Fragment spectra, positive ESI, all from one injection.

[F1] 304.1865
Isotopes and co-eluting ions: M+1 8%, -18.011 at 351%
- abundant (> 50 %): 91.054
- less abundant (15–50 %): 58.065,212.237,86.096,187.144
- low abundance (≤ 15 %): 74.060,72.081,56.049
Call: Tentatively Thr-Ile-Ala, CCC(C)C(NC(=O)C(N)C(C)O)C(=O)NC(C)C(=O)O or a related isomer (C13H25N3O5, [M+H]+). This scan alone may not settle the call. Elutes at 381 s. Collision energy 50.
Peak assignments: 56.049 = C3H6N+; 58.065 = C3H8N+; 72.081 = C4H10N+; 74.060 = C3H8NO+; 86.096 = C5H12N+; 91.054 = C7H7+; 187.144 = C9H19N2O2+
Candidates for C13H25N3O5 [M+H]+, with the chance of each: Thr-Ile-Ala, CCC(C)C(NC(=O)C(N)C(C)O)C(=O)NC(C)C(=O)O 0.56; Thr-Leu-Ala, CC(C)CC(NC(=O)C(N)C(C)O)C(=O)NC(C)C(=O)O 0.03; Thr-Ala-Ile, CCC(C)C(NC(=O)C(C)NC(=O)C(N)C(C)O)C(=O)O 0.03; other 0.38

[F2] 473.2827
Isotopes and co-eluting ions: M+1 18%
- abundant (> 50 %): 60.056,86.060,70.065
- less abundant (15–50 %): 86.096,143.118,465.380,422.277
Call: Tentative composition C22H38N6NaO4+. Another ion of the same compound would help confirm this. Elutes at 381 s. Collision energy 50.
Peak assignments: 70.065 = C4H8N+; 86.060 = C4H8NO+; 86.096 = C5H12N+; 143.118 = C7H15N2O+

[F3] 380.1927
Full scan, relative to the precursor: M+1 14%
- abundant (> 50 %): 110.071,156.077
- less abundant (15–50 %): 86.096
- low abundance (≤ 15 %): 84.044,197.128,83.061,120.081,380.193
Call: Tentative composition C17H26N5O5+. Elutes at 381 s. Collision energy 50.
Peak assignments: 83.061 = C4H7N2+; 84.044 = C4H6NO+; 86.096 = C5H12N+; 110.071 = C5H8N3+; 120.081 = C8H10N+; 156.077 = C6H10N3O2+; 197.128 = C10H17N2O2+; 380.193 = C17H26N5O5+ precursor

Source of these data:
Organism or sample type: Escherichia coli
MS platform: Thermo Orbitrap Exploris 240
Material: culture supernatant
Strain: clinical isolate
Dose: 4x MIC
Time: 0 h
Dataset: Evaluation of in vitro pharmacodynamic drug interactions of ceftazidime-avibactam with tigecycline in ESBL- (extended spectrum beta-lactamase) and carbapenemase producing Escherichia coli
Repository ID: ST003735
